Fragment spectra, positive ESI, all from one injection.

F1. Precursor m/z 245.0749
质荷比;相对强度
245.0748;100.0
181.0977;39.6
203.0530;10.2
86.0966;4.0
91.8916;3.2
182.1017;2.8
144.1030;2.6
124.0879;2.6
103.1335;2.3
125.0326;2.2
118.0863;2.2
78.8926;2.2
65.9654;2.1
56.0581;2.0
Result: Low-mass fragments fit 118.0863 C5H12NO2+. Elutes at 0.5 min.

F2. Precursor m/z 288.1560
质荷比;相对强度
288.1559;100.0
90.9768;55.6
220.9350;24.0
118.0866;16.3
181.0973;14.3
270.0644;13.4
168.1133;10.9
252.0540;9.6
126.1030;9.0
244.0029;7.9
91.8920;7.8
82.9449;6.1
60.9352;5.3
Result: Ion formula probably C12H22N3O5+. Another ion of the same compound would help confirm this. Elutes at 0.5 min.

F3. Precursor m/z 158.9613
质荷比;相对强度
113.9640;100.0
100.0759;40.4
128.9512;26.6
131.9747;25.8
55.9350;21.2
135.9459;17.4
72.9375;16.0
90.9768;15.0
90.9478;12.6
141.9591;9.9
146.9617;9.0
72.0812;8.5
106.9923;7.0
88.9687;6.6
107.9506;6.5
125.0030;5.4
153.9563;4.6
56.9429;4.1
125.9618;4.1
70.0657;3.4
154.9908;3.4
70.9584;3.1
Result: Likely inorganic or metal-containing ion. Confidence 0.80. Elutes at 0.6 min.

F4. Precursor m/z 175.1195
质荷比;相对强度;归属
70.0655;100.0;C4H8N+ (loss of C2H7N3O2)
175.1194;78.4;C6H15N4O2+ precursor
116.0709;61.0;C5H10NO2+ (piece *CCCC(N)C(=O)O)
60.0562;54.2;
128.9512;39.2;
81.0338;33.8;
159.0765;31.4;
158.0929;31.3;C6H12N3O2+ (loss of NH3)
151.9379;22.4;
130.0981;18.9;C5H12N3O+ (loss of CH3NO)
133.9272;18.8;
106.9922;18.3;
125.0029;17.1;
146.9619;14.5;
88.9687;13.6;
113.0712;13.1;C5H9N2O+ (loss of CH6N2O)
87.0443;13.1;C4H7O2+ (loss of C2H8N4)
135.9457;12.5;
90.9479;11.3;
107.9506;9.4;
72.0812;8.4;C4H10N+ (loss of C2H5N3O2)
55.9350;7.5;
158.0033;6.0;
161.1580;5.8;
63.0827;5.6;
167.8412;5.6;
125.9617;5.5;
152.0135;5.3;
74.0605;5.0;C3H8NO+ (loss of C3H7N3O)
88.1239;5.0;
52.9286;4.3;
Result: Likely Arginine, NC(N)=NCCCC(N)C(=O)O (C6H14N4O2, [M+H]+). Class: Carboxylic acids and derivatives. Confidence 0.81. Elutes at 0.6 min.
Possible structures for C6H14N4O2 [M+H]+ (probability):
81% Arginine, NC(N)=NCCCC(N)C(=O)O
19% other

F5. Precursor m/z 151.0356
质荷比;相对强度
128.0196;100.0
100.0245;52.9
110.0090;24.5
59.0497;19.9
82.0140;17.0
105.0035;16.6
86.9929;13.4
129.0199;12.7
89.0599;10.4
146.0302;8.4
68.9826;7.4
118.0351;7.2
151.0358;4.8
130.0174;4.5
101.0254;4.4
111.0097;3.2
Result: Reads as magnesium adduct ion (MgC5H7N2O2+). Confidence 0.79. Elutes at 0.6 min.

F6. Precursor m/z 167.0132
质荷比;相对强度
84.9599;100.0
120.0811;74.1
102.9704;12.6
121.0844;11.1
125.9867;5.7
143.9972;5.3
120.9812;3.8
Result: Reads as calcium adduct ion (CaC5H7N2O2+). Confidence 0.86. Elutes at 0.7 min.

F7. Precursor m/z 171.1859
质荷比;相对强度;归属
100.1123;100.0;C6H14N+ (loss of C4H9N)
142.1468;26.4;
149.9407;19.7;
130.9669;14.1;
148.9773;12.4;
171.1860;12.0;C10H23N2+ precursor
72.0811;10.7;C4H10N+ (loss of C6H13N)
131.9301;10.2;
113.1076;8.6;C6H13N2+ (loss of C4H10)
84.9600;7.7;
72.0448;7.3;
101.1158;6.4;
88.9528;6.3;
86.0967;6.0;C5H12N+ (loss of C5H11N)
90.9035;5.7;
89.0711;5.7;
128.1437;5.4;C8H18N+ (loss of C2H5N)
89.9401;4.8;
149.9620;3.9;
83.0859;3.6;
107.0858;3.3;
107.9506;3.2;
111.0808;3.1;
109.0651;3.1;
Result: C10H23N2+; most likely C10H22N2 as [M+H]+. No structure assigned. Confidence 0.86. Elutes at 0.7 min.
Possible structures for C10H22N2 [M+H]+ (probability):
17% N,N,N',N'-tetraethylethene-1,2-diamine, CCN(C=CN(CC)CC)CC
83% other

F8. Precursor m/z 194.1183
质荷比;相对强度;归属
194.1182;100.0;C11H16NO2+ precursor
89.0599;42.2;
135.0444;39.0;C8H7O2+ (loss of C3H9N)
58.0657;15.8;C3H8N+ (loss of C8H8O2)
133.0864;11.2;
73.0288;10.6;C3H5O2+ (loss of C8H11N)
138.0666;5.2;
141.9707;4.5;
149.9617;4.0;
94.0653;3.9;C6H8N+ (loss of C5H8O2)
131.9513;3.8;
136.0762;3.8;C8H10NO+ (loss of C3H6O)
87.0443;3.6;C4H7O2+ (loss of C7H9N)
149.0598;3.5;C9H9O2+ (loss of C2H7N)
109.9589;3.5;
107.0703;3.4;
170.9737;3.4;
137.0605;3.3;C8H9O2+ (loss of C3H7N)
151.0966;2.9;
107.0498;2.8;C7H7O+ (loss of C4H9NO)
146.9294;2.8;
136.0482;2.8;
91.8919;2.7;
67.0547;2.7;C5H7+ (loss of C6H9NO2)
111.0891;2.6;
80.0495;2.5;C5H6N+ (loss of C6H10O2)
141.0866;2.3;
55.9064;2.3;
Result: Ion formula probably C11H16NO2+. Confidence 0.66. Elutes at 0.7 min.
Possible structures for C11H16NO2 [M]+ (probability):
38% (3-carboxyphenyl)methyl-trimethylazanium, C[N+](C)(C)Cc1cccc(C(=O)O)c1
5% (4-carboxyphenyl)methyl-trimethylazanium, C[N+](C)(C)Cc1ccc(C(=O)O)cc1
57% other

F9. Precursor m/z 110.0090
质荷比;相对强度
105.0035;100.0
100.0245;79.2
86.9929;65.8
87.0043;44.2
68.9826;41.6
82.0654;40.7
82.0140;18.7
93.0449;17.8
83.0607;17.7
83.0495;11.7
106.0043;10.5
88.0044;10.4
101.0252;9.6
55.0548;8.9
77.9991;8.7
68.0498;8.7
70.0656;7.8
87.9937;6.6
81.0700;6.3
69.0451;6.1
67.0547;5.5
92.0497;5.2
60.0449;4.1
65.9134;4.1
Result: Reads as magnesium adduct ion (MgC3H4NO2+). Confidence 0.96. Elutes at 0.7 min.

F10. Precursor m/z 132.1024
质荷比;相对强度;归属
86.0966;100.0;C5H12N+ (loss of CH2O2)
90.0551;11.2;C3H8NO2+ (loss of C3H6)
70.0656;10.7;C4H8N+ (loss of C2H6O2)
114.0917;6.1;C6H12NO+ (loss of H2O)
132.1023;5.8;C6H14NO2+ precursor
72.9375;5.6;
113.9640;5.2;
87.1000;5.1;
116.0709;4.7;C5H10NO2+ (loss of CH4)
69.0703;4.4;C5H9+ (loss of CH5NO2)
125.0029;4.4;
90.9034;4.2;
72.0812;3.4;
74.0239;3.4;
86.0602;3.2;
Result: [M+H]+ of C6H13NO2; a weak lead is Leucine, CC(C)CC(N)C(=O)O or something close to it. Class: Carboxylic acids and derivatives. Confidence 0.68. Elutes at 0.7 min.
Possible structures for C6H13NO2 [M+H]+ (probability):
68% Leucine, CC(C)CC(N)C(=O)O
3% Isoleucine, CCC(C)C(N)C(=O)O
29% other

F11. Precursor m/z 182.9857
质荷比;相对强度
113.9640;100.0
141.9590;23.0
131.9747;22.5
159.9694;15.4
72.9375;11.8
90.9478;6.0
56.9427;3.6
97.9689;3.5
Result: Likely inorganic or metal-containing ion. Confidence 0.80. Elutes at 0.7 min.

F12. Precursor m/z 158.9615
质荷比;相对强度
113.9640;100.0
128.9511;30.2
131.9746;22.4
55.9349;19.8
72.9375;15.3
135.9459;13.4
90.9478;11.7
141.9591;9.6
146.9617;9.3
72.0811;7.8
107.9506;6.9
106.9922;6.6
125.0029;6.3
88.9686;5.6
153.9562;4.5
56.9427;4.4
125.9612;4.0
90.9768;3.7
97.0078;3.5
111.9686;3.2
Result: Likely inorganic or metal-containing ion. Confidence 0.80. Elutes at 0.8 min.

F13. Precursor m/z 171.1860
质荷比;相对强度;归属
100.1122;100.0;C6H14N+ (loss of C4H9N)
142.1469;25.4;
130.9668;21.4;
148.9774;21.3;
149.9408;9.6;
171.1857;9.0;C10H23N2+ precursor
128.1437;8.5;C8H18N+ (loss of C2H5N)
84.9598;8.3;
88.9528;7.9;
72.0812;7.8;C4H10N+ (loss of C6H13N)
131.9302;7.6;
89.0710;7.1;
113.1076;6.7;C6H13N2+ (loss of C4H10)
86.0966;5.8;C5H12N+ (loss of C5H11N)
101.1157;4.8;
107.9507;4.8;
109.1015;3.9;
90.9034;3.5;
111.0443;3.4;
83.0857;3.1;
89.9402;3.0;
Result: C10H23N2+; most likely C10H22N2 as [M+H]+. No structure assigned. Confidence 0.87. Elutes at 0.8 min.
Possible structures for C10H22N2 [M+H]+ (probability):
17% N,N,N',N'-tetraethylethene-1,2-diamine, CCN(C=CN(CC)CC)CC
83% other

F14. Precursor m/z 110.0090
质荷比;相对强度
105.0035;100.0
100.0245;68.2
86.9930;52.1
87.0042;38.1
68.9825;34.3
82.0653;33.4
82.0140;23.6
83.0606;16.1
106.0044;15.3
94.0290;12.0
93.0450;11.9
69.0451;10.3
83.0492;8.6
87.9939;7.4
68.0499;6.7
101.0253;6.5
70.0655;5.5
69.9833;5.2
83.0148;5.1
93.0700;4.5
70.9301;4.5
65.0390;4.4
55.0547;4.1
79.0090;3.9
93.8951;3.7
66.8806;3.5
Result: Reads as magnesium adduct ion (MgC3H4NO2+). Confidence 0.96. Elutes at 0.8 min.

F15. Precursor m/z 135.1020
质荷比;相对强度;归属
73.0652;100.0;C4H9O+ (piece *CCOCC)
91.0544;27.3;
89.0600;20.3;C4H9O2+ (loss of C2H6O)
55.9350;17.7;
90.9478;10.9;
73.0289;9.2;C3H5O2+ (loss of C3H10O)
72.0813;8.3;
98.8908;5.7;
118.0654;5.4;
127.0283;5.1;
59.0498;4.8;C3H7O+ (loss of C3H8O2)
Result: Likely 2-(2-Ethoxyethoxy)ethanol, CCOCCOCCO (C6H14O3, [M+H]+). Class: Organooxygen compounds. Confidence 0.81. Elutes at 0.8 min.
Possible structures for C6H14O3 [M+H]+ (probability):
81% 2-(2-Ethoxyethoxy)ethanol, CCOCCOCCO
19% other

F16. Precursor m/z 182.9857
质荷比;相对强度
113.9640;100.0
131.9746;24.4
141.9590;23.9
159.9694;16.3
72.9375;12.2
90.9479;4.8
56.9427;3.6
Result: Likely inorganic or metal-containing ion. Confidence 0.80. Elutes at 0.9 min.

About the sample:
Sample origin: Homo sapiens
Acquired on: Q Exactive
Study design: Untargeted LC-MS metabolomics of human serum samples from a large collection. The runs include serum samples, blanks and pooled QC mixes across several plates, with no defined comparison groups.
Run details: material: serum
Data set: U19 T1000 Serum Untargeted Metabolomics
